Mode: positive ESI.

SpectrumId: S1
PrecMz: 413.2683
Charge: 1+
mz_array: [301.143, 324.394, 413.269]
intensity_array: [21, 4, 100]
assignment: ["C16H22NaO4+", null, "precursor"]
-> Tentatively Dioctyl Phthalate, CCCCCCCCOC(=O)c1ccccc1C(=O)OCCCCCCCC or a related isomer (C24H38O4, [M+Na]+). Class: Benzene and substituted derivatives. A better scan would help confirm this. Observed at 7.1 min. Collision energy 25.
Chance of each structure for C24H38O4 [M+Na]+: Dioctyl Phthalate, CCCCCCCCOC(=O)c1ccccc1C(=O)OCCCCCCCC (0.36); Diisooctyl phthalate, CC(C)CCCCCOC(=O)c1ccccc1C(=O)OCCCCCC(C)C (0.11); CCCCCCC(C)OC(=O)c1ccccc1C(=O)OC(C)CCCCCC (0.04); none of these (0.49)

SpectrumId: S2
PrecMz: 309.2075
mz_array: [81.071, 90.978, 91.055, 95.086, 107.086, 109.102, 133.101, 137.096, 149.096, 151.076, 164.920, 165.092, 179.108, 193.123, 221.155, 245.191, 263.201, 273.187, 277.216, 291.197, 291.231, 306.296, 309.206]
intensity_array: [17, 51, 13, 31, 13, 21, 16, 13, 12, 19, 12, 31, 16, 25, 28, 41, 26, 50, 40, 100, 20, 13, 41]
assignment: ["C6H9+", null, "C7H7+", "C7H11+", "C8H11+", "C8H13+", null, "C9H13O+", null, "C9H11O2+", null, "C10H13O2+", "C11H15O2+", "C12H17O2+", "C14H21O2+ (C4H8O2 lost)", "C17H25O+ (CH2O2 + H2O lost)", null, "C18H25O2+ (2 H2O lost)", null, null, null, null, "precursor"]
-> Ion formula C18H29O4+; adduct and structure open. Observed at 7.1 min. Collision energy 25.

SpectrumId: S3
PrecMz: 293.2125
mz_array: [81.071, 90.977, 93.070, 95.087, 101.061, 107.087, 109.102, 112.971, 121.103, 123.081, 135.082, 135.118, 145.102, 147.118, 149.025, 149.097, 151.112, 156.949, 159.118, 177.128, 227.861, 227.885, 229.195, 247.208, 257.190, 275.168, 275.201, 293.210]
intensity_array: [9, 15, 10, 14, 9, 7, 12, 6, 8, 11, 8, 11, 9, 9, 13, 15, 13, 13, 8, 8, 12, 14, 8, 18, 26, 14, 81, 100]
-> Precursor loses CH2O2 to 247.208. By mass alone: 159.118 C12H15+, 149.097 C10H13O+, 147.118 C11H15+, 145.102 C11H13+, 135.118 C10H15+, 135.082 C9H11O+, 121.103 C9H13+, 109.102 C8H13+, 101.061 C5H9O2+, 95.087 C7H11+, 93.070 C7H9+, 81.071 C6H9+. No confident formula. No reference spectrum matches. Observed at 7.1 min. Collision energy 25.

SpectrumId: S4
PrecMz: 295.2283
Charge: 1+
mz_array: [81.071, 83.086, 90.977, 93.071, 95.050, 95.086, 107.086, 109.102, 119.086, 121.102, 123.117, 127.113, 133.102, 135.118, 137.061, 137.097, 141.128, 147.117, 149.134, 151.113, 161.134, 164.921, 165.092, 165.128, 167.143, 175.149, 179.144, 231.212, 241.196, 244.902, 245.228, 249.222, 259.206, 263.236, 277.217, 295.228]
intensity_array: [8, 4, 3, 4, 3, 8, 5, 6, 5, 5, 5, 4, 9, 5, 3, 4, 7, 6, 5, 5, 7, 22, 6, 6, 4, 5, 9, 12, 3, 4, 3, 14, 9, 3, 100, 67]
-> C18H31O3+; most likely C18H30O3 as [M+H]+. No structure assigned. Observed at 7.1 min. Collision energy 25.

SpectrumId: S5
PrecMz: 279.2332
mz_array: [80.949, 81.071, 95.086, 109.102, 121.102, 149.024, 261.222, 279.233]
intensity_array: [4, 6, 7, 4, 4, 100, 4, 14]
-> Ion formula C18H31O2+; adduct and structure open. Some main peaks are unassigned, so the spectrum may be mixed. The spectrum may be mixed. Observed at 7.1 min. Collision energy 25.

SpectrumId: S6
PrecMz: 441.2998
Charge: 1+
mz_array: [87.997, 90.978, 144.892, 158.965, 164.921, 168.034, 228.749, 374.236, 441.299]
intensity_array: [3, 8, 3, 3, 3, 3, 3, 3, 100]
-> Ion formula C26H42NaO4+; adduct and structure open. A better scan would help confirm this. Observed at 7.1 min. Collision energy 25.

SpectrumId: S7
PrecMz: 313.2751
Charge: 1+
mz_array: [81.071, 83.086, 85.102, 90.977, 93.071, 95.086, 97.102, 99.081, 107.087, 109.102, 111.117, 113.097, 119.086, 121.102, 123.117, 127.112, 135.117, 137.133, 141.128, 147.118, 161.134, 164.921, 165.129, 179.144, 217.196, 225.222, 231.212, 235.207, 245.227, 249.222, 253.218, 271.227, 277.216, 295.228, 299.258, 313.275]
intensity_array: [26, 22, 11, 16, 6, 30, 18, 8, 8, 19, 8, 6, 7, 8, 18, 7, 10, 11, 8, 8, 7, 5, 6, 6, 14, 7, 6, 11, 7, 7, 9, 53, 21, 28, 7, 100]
assignment: ["C6H9+", "C6H11+", "C6H13+", null, "C7H9+", "C7H11+", "C7H13+", "C6H11O+", "C8H11+", "C8H13+", "C8H15+", "C7H13O+", "C9H11+", "C9H13+", "C9H15+", "C8H15O+", "C10H15+", "C10H17+", "C9H17O+", "C11H15+", "C12H17+", null, "C11H17O+", null, null, null, "C17H27+ (C2H10O3 lost)", "C16H27O+ (C3H10O2 lost)", null, null, "C16H29O2+ (C3H8O lost)", null, null, null, null, "precursor"]
-> Ion formula C19H37O3+; adduct and structure open. May be an in-source fragment. Observed at 7.1 min. Collision energy 25.

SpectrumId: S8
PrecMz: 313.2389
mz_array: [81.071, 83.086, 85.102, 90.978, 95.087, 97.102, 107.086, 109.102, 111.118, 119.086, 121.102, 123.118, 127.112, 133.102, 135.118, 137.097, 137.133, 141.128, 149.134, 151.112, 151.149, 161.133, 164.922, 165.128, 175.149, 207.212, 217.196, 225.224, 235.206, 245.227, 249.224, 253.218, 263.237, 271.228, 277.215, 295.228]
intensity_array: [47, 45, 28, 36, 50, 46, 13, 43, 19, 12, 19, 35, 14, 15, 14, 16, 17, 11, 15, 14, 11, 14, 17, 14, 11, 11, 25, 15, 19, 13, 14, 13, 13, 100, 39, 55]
assignment: ["C6H9+", "C6H11+", "C6H13+", null, "C7H11+", "C7H13+", "C8H11+", "C8H13+", "C8H15+", "C9H11+", "C9H13+", "C9H15+", "C8H15O+", "C10H13+", "C10H15+", "C9H13O+", "C10H17+", "C9H17O+", "C11H17+", "C10H15O+", "C11H19+", "C12H17+", null, "C11H17O+", null, "C15H27+", "C16H25+ (C2H8O4 lost)", null, null, null, "C17H29O+ (CH2O2 + H2O lost)", "C16H29O2+ (C2H4O2 lost)", null, null, null, null]
-> Ion formula C18H33O4+; adduct and structure open. The spectrum may be mixed. Observed at 7.1 min. Collision energy 25.

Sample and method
Organism: Mus musculus
MS platform: Thermo Q Exactive Plus Orbitrap
Genotype: wild type
Material: liver
Method: positive mode, reversed phase C18
Treatment: high-fat diet
Time: 16 weeks
Sample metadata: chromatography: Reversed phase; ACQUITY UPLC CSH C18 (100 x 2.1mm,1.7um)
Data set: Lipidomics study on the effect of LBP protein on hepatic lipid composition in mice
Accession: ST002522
